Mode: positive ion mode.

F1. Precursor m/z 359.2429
over 70%:
125.0962, 137.0597 [C8H9O2+], 251.1639
30 to 70%:
97.1016 [C7H13+], 107.0859 [C8H11+], 169.1221 [C10H17O2+]
10 to 30%:
79.0548 [C6H7+], 81.0705 [C6H9+], 133.1029, 167.0702 [C9H11O3+]
Which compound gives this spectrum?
Tentative composition C19H35O6+. The call may need more than this one scan. Confidence 0.50. tR 219 s.

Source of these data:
Organism listed for the study: Homo sapiens
Instrument: Q Exactive
Preparation in this study: Swabs extracted in solvent and analysed by LC-MS/MS on a Q Exactive.
Material: car surface swab
Area: passenger
Title: MS Group 3 through 3
Tags: GNPS, Environmental Chemistry, Human Habitats
MassIVE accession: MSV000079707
